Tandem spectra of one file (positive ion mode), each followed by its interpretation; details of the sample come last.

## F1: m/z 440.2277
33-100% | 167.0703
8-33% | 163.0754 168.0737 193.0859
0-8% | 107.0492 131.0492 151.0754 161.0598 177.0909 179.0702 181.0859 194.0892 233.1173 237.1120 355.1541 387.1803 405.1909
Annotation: [M+NH4]+ of C22H30O8; best candidate, uncertain: 5,5'-Dimethoxysecoisolariciresinol, COc1cc(CC(CO)C(CO)Cc2cc(OC)c(O)c(OC)c2)cc(OC)c1O. (p = 0.54). Retention time: 2.3 min.
Annotated peaks: 131.0492 = C9H7O+; 151.0754 = C9H11O2+; 161.0598 = C10H9O2+; 163.0754 = C10H11O2+; 167.0703 = C9H11O3+; 181.0859 = C10H13O3+; 193.0859 = C11H13O3+; 355.1541 = C21H23O5+ (loss of CH11NO3); 405.1909 = C22H29O7+ (loss of H2O + NH3)
Ranked candidates for C22H30O8 [M+NH4]+: 5,5'-Dimethoxysecoisolariciresinol, COc1cc(CC(CO)C(CO)Cc2cc(OC)c(O)c(OC)c2)cc(OC)c1O 0.54; not listed 0.46

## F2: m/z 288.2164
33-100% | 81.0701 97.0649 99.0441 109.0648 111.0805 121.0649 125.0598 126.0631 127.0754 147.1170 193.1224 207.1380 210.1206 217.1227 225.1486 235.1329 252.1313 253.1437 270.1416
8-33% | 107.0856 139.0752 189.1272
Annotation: Tentative composition C15H30NO4+. A better scan would help confirm this. (p = 0.75). Retention time: 2.3 min.
Annotated peaks: 81.0701 = C6H9+; 97.0649 = C6H9O+; 99.0441 = C5H7O2+; 107.0856 = C8H11+; 109.0648 = C7H9O+; 111.0805 = C7H11O+; 121.0649 = C8H9O+; 125.0598 = C7H9O2+; 127.0754 = C7H11O2+; 139.0752 = C8H11O2+; 147.1170 = C11H15+; 189.1272 = C13H17O+ (loss of C2H13NO3); 193.1224 = C12H17O2+ (loss of C3H13NO2); 207.1380 = C13H19O2+ (loss of C2H11NO2); 225.1486 = C13H21O3+ (loss of C2H9NO)

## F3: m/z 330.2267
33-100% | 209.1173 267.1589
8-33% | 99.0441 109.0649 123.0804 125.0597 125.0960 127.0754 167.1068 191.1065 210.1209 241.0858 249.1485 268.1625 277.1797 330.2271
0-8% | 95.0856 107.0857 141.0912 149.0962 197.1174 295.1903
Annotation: Ion C17H32NO5+, likely [M+NH4]+ of C17H28O5; structure open. (p = 0.84). Retention time: 2.3 min.
Annotated peaks: 95.0856 = C7H11+; 99.0441 = C5H7O2+; 107.0857 = C8H11+; 109.0649 = C7H9O+; 123.0804 = C8H11O+; 125.0597 = C7H9O2+; 125.0960 = C8H13O+; 127.0754 = C7H11O2+; 141.0912 = C8H13O2+; 149.0962 = C10H13O+; 167.1068 = C10H15O2+; 197.1174 = C11H17O3+; 249.1485 = C15H21O3+ (loss of C2H11NO2); 267.1589 = C15H23O4+ (loss of C2H9NO); 277.1797 = C17H25O3+ (loss of 2 H2O + NH3); 295.1903 = C17H27O4+ (loss of H2O + NH3); 330.2271 = C17H32NO5+ precursor
Ranked candidates for C17H28O5 [M+NH4]+: Arteether, CCOC1OC2OC3(C)CCC4C(C)CCC(C1C)C24OO3 0.22; not listed 0.78

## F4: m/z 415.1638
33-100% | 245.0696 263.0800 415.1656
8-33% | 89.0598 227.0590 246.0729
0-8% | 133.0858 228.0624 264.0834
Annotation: Tentative formulas, best first: C16H33O8P2+ (score 0.10, explains 98%). Small ions: 89.0598 C4H9O2+. Retention time: 2.3 min.

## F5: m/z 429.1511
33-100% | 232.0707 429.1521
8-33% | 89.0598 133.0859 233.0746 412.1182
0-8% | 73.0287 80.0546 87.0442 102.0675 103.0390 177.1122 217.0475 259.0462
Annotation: Ion C21H26NaO8+, likely [M+Na]+ of C21H26O8; structure open. (p = 0.85). Retention time: 2.3 min.
Annotated peaks: 73.0287 = C3H5O2+; 87.0442 = C4H7O2+; 89.0598 = C4H9O2+; 103.0390 = C4H7O3+; 133.0859 = C6H13O3+; 217.0475 = C10H10NaO4+; 232.0707 = C11H13NaO4+•; 259.0462 = C10H11O8+; 429.1521 = C21H26NaO8+ precursor
Ranked candidates for C21H26O8 [M+Na]+: COc1cc(C(O)C(CO)Oc2c(OC)cc(C=CCO)cc2OC)ccc1O 0.47; not listed 0.53

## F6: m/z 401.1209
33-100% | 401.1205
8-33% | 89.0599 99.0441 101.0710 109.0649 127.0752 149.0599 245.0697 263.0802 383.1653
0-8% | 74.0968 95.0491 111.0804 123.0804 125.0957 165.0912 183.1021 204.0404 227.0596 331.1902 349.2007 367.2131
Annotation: Ion C19H22NaO8+, likely [M+Na]+ of C19H22O8; structure open. A better scan would help confirm this. (p = 0.82). Retention time: 2.3 min.
Annotated peaks: 89.0599 = C4H9O2+; 95.0491 = C6H7O+; 99.0441 = C5H7O2+; 109.0649 = C7H9O+; 111.0804 = C7H11O+; 123.0804 = C8H11O+; 125.0957 = C8H13O+; 127.0752 = C7H11O2+; 149.0599 = C9H9O2+; 165.0912 = C10H13O2+; 183.1021 = C10H15O3+; 204.0404 = C9H9NaO4+•; 401.1205 = C19H22NaO8+ precursor

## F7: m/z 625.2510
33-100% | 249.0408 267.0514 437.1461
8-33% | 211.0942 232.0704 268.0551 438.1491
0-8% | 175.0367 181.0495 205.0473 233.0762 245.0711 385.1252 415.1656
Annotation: Tentatively COc1cc(C(=O)OCC2OC(OC3CC4(C)COC(C)(C3)C4(O)C=CC(C)=CC(=O)O)C(O)C(O)C2O)cc(OC)c1O or a related isomer (C30H40O14, [M+H]+). A better scan would help confirm this. (p = 0.56). Retention time: 2.3 min.
Annotated peaks: 181.0495 = C9H9O4+; 249.0408 = C12H9O6+; 267.0514 = C12H11O7+; 437.1461 = C21H25O10+
Ranked candidates for C30H40O14 [M+H]+: COc1cc(C(=O)OCC2OC(OC3CC4(C)COC(C)(C3)C4(O)C=CC(C)=CC(=O)O)C(O)C(O)C2O)cc(OC)c1O 0.56; not listed 0.44

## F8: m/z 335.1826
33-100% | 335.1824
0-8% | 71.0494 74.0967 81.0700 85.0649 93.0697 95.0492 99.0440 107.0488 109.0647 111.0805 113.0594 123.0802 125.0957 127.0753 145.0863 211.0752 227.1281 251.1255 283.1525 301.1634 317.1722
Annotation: Ion C17H28NaO5+, likely [M+Na]+ of C17H28O5; structure open. A better scan would help confirm this. (p = 0.82). Retention time: 2.4 min.
Annotated peaks: 71.0494 = C4H7O+; 81.0700 = C6H9+; 85.0649 = C5H9O+; 93.0697 = C7H9+; 95.0492 = C6H7O+; 99.0440 = C5H7O2+; 107.0488 = C7H7O+; 109.0647 = C7H9O+; 111.0805 = C7H11O+; 113.0594 = C6H9O2+; 123.0802 = C8H11O+; 125.0957 = C8H13O+; 127.0753 = C7H11O2+; 145.0863 = C7H13O3+; 227.1281 = C12H19O4+; 251.1255 = C12H20NaO4+ (loss of C5H8O); 317.1722 = C17H26NaO4+ (loss of H2O); 335.1824 = C17H28NaO5+ precursor

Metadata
Organism: Homo sapiens
Acquired on: Q Exactive
Sample metadata: method: C18 reverse phase, positive ESI, Q Exactive; time: day 3; material: arm skin swab; extract: ethanol-water (9:1)
Repository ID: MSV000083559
